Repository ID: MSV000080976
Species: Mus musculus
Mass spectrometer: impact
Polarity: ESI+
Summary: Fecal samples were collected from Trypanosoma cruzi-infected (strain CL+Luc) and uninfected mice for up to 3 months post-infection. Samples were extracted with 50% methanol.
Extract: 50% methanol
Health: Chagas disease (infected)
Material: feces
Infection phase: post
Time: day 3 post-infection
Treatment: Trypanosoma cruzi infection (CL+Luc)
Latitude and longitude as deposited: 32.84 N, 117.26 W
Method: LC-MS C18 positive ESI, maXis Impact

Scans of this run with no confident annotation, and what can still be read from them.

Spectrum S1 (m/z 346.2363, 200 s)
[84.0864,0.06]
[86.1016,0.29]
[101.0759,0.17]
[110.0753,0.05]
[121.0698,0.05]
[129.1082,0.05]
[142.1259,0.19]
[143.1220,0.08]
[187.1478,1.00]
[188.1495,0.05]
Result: Ion formula probably C16H32N3O5+. A better scan would help confirm this.

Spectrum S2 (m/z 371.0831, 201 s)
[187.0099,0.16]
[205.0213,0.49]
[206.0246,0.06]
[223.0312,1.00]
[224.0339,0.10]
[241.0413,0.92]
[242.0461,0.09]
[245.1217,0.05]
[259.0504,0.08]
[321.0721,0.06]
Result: Reads as metal adduct ion.

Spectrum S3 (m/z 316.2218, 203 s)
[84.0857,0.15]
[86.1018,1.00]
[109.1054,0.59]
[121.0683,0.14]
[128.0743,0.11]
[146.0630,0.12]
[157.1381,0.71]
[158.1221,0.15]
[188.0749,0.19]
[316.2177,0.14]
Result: No confident match or formula.

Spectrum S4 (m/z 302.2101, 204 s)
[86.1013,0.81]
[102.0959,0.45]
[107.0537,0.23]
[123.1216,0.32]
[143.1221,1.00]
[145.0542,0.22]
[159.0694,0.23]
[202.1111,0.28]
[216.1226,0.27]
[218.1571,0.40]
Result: Ion formula probably C14H28N3O4+. A better scan would help confirm this. Much of the strong signal is not assigned to this ion.

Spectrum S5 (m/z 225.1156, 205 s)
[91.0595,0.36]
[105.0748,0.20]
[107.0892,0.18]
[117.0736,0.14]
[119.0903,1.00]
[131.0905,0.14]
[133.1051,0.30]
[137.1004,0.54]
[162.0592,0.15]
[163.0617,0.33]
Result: Unknown.

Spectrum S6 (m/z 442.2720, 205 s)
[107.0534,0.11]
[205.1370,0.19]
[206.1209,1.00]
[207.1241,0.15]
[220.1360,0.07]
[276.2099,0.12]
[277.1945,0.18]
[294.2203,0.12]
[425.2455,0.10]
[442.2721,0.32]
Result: Ion C25H36N3O4+, likely [M+H]+ of C25H35N3O4; structure open. Likely class: Phenols.
Peaks:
  205.1370: C12H17N2O+
  206.1209: C12H16NO2+
  220.1360: C13H18NO2+
  276.2099: C16H26N3O+
  277.1945: C16H25N2O2+
  294.2203: C16H28N3O2+
  442.2721: C25H36N3O4+ (precursor)
Ranked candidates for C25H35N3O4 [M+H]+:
  0.11 NCCCCN(CCCNC(=O)CCc1ccc(O)cc1)C(=O)CCc1ccc(O)cc1 (in silico)
  0.05 O=C(CCc1ccc(O)cc1)NCCCCNCCCNC(=O)CCc1ccc(O)cc1 (in silico)
  0.84 other

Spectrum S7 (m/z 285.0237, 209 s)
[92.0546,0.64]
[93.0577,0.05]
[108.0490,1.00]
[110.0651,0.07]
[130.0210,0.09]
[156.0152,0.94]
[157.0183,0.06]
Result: Likely Sulfachloropyridazine, Nc1ccc(S(=O)(=O)Nc2ccc(Cl)nn2)cc1 (C10H9ClN4O2S, [M+H]+). Much of the strong signal is not assigned to this ion.

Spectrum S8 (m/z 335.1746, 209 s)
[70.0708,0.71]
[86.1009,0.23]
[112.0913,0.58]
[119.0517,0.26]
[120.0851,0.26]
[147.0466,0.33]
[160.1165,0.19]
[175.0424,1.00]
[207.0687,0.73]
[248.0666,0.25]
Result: Ion formula probably C16H23N4O4+. A better scan would help confirm this.

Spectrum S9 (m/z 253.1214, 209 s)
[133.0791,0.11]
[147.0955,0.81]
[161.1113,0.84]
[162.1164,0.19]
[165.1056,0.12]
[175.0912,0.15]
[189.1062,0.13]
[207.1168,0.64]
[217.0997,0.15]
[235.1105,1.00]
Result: Precursor loses CH2O2 to 207.1168, CH2O2 + H2O to 189.1062.

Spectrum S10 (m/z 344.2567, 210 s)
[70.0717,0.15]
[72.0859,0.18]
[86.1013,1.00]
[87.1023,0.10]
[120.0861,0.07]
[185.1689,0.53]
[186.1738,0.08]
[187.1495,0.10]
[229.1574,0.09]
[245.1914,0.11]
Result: Ion formula probably C17H34N3O4+. A better scan would help confirm this. Much of the strong signal is not assigned to this ion.

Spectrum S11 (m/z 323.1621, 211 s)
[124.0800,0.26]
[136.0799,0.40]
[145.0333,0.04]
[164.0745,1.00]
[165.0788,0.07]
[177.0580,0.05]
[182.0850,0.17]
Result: Composition C16H23N2O5+; not identified further. A better scan would help confirm this. Much of the strong signal is not assigned to this ion.

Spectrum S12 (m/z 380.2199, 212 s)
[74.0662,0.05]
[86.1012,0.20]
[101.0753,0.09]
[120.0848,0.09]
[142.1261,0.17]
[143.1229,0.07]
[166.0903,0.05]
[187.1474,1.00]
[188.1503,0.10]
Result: Composition C19H30N3O5+; not identified further. A better scan would help confirm this.

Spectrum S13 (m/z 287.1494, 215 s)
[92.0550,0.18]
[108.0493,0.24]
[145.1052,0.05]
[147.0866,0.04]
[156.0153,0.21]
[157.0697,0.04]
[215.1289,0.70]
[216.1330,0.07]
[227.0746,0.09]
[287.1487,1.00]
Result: Ion formula probably C12H24NaO6+. A better scan would help confirm this.

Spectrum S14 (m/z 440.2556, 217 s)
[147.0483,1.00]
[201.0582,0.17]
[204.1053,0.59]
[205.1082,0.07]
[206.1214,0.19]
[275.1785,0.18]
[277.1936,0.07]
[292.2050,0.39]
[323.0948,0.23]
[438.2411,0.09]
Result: Composition C25H34N3O4+; not identified further. A better scan would help confirm this. Much of the strong signal is not assigned to this ion.

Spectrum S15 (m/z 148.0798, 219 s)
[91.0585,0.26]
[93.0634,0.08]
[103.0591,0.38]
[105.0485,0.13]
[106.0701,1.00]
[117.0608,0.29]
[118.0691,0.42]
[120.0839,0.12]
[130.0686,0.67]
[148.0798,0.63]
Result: Ion C6H14NOS+, likely [M+H]+ of C6H13NOS; structure open. A better scan would help confirm this.
Peaks:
  91.0585: C4H11S+
  103.0591: C5H11S+
  106.0701: C4H12NS+
  118.0691: C5H12NS+
  148.0798: C6H14NOS+ (precursor)
